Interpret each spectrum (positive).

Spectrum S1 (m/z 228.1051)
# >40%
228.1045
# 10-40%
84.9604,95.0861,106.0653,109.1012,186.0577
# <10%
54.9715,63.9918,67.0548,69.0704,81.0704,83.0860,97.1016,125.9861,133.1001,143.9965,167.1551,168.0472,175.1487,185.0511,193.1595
Precursor loses C3H6 to 186.0577. Low-mass fragments fit 109.1012 C8H13+, 106.0653 C7H8N+, 97.1016 C7H13+, 95.0861 C7H11+, 83.0860 C6H11+, 81.0704 C6H9+, 69.0704 C5H9+, 67.0548 C5H7+. No confident formula. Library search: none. tR 50 s.

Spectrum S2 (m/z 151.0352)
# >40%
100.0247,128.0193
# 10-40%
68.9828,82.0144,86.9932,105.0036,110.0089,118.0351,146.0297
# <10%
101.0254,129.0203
Likely magnesium adduct ion: MgC5H7N2O2+. Confidence 0.79. tR 91 s.

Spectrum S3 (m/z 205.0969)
# >40%
85.0289 [C4H5O2+],146.0600 [C9H8NO+ (C2H5NO lost)],188.0704 [C11H10NO2+ (NH3 lost)]
# 10-40%
60.0816,84.0814 [C5H10N+],118.0653 [C8H8N+ (C3H5NO2 lost)],144.0807 [C10H10N+ (CH3NO2 lost)],145.0494,159.0916 [C10H11N2+ tryptophan immonium]
# <10%
84.0450,86.0322,132.0809 [C9H10N+ (C2H3NO2 lost)],142.0862,147.0635,164.0289,170.0597 [C11H8NO+ (H2O + NH3 lost)],189.0746
[M+H]+ of C11H12N2O2, probably Tryptophan, NC(Cc1c[nH]c2ccccc12)C(=O)O. Class: Indoles and derivatives. Confidence 0.81. tR 104 s.
Ranked candidates for C11H12N2O2 [M+H]+: Tryptophan, NC(Cc1c[nH]c2ccccc12)C(=O)O (0.81); not listed (0.19)

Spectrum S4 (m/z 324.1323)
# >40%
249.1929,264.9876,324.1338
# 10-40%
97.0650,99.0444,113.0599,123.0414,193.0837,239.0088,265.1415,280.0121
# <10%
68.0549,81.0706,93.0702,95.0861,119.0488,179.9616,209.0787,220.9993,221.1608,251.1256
Low-mass fragments fit 113.0599 C6H9O2+, 99.0444 C5H7O2+, 97.0650 C6H9O+, 95.0861 C7H11+, 93.0702 C7H9+, 81.0706 C6H9+. No confident formula. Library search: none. tR 112 s.

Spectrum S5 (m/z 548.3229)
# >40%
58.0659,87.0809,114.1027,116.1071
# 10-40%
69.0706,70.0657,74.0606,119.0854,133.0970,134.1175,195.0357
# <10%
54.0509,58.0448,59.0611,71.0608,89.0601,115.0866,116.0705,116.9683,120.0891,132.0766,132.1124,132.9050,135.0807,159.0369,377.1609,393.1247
Low-mass fragments fit 135.0807 C9H11O+, 134.1175 C6H16NO2+, 133.0970 C5H13N2O2+, 119.0854 C9H11+, 116.1071 C6H14NO+, 116.0705 C5H10NO2+, 115.0866 C5H11N2O+, 114.1027 C5H12N3+, 89.0601 C4H9O2+, 87.0809 C5H11O+, 74.0606 C3H8NO+, 70.0657 C4H8N+. No confident formula. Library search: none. tR 133 s.

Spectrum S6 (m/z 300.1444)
# >40%
89.0602 [C4H9O2+],133.0859 [C6H13O3+],283.1747
# 10-40%
177.1118 [C8H17O4+],300.1441 [precursor]
# <10%
106.0655 [C7H8N+],195.1223,239.1498
Ion formula probably C14H22NO6+. This spectrum alone may not be enough to confirm it. Confidence 0.60. tR 158 s.

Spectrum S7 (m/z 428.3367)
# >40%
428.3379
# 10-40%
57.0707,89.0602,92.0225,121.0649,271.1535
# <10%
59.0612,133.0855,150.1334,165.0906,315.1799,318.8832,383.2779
Ion formula probably C24H46NO5+. This spectrum alone may not be enough to confirm it. tR 186 s.

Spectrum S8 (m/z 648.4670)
# >40%
89.0603,648.4606
# 10-40%
57.0705 [C4H9+],71.0860 [C5H11+],85.1018 [C6H13+],87.0446 [C4H7O2+],104.1072,121.0646 [C8H9O+],133.0858,147.0806 [C10H11O+],184.0732 [C9H12O4+•],203.0077 [C6H5NO7+•],261.2202,305.2463,499.1725,602.2726,631.4377
# <10%
237.0177,263.0287,264.7331,307.8900,478.3788
C34H66NO10+; most likely C34H62O10 as [M+NH4]+. No structure assigned. Class: Phenol ethers. Confidence 0.90. tR 217 s.
Ranked candidates for C34H62O10 [M+NH4]+: CCCCCCCCCCc1ccc(OCCOCCOCCOCCOCCOCCOCCOCCOCCO)cc1 (in silico) (0.10); CCCCCCCCCc1ccc(OCCOCCCOCCOCCOCCOCCOCCOCCOCCO)cc1 (in silico) (0.04); not listed (0.86)

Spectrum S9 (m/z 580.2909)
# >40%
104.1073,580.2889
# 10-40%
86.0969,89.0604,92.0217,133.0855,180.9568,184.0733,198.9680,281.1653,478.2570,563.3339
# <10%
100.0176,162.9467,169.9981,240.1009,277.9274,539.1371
Low-mass fragments fit 104.1073 C5H14NO+, 89.0604 C4H9O2+, 86.0969 C5H12N+. No confident formula. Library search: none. tR 221 s.

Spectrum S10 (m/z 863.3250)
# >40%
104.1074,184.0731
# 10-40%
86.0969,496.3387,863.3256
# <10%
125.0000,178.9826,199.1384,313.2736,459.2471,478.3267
Low-mass fragments fit 104.1074 C5H14NO+, 86.0969 C5H12N+. No confident formula. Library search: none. tR 228 s.

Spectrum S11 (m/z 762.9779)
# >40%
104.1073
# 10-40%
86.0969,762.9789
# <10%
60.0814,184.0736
Low-mass fragments fit 104.1073 C5H14NO+, 86.0969 C5H12N+, 60.0814 C3H10N+. No confident formula. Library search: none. tR 232 s.

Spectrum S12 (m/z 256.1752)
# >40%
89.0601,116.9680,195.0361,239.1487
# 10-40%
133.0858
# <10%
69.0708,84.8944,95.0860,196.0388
Ion formula probably C10H26NO6+. This spectrum alone may not be enough to confirm it. tR 286 s.

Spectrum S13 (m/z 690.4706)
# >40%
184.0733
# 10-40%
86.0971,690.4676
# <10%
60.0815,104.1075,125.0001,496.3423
Low-mass fragments fit 104.1075 C5H14NO+, 86.0971 C5H12N+, 60.0815 C3H10N+. No confident formula. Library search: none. tR 307 s.

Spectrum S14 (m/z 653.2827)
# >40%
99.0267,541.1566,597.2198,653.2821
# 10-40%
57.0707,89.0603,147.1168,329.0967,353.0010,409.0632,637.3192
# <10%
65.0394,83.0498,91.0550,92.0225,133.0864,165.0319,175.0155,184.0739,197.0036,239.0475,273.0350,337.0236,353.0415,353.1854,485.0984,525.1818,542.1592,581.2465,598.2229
Low-mass fragments fit 147.1168 C11H15+, 89.0603 C4H9O2+, 83.0498 C5H7O+. No confident formula. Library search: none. tR 315 s.

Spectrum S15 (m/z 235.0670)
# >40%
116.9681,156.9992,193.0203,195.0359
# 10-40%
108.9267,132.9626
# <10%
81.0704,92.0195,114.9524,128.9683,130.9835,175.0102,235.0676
Precursor loses C3H6 to 193.0203. No confident formula. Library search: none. tR 396 s.

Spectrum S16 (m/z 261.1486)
# >40%
149.0232 [C8H5O3+]
# 10-40%
57.0707 [C4H9+],71.0862 [C5H11+]
# <10%
65.0393 [C5H5+],121.0285 [C7H5O2+]
[M+H-H2O]+ of C16H22O4; best candidate, uncertain: MEHP, CCCCC(CC)COC(=O)c1ccccc1C(=O)O. Class: Benzene and substituted derivatives. Confidence 0.65. tR 414 s.
Ranked candidates for C16H22O4 [M+H-H2O]+: MEHP, CCCCC(CC)COC(=O)c1ccccc1C(=O)O (0.65); Octyl hydrogen phthalate, CCCCCCCCOC(=O)c1ccccc1C(=O)O (0.09); not listed (0.26)

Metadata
Acquired on: Q-Exactive MS
Study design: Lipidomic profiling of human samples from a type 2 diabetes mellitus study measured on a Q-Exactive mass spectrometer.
Run details: run type: pooled QC
Study: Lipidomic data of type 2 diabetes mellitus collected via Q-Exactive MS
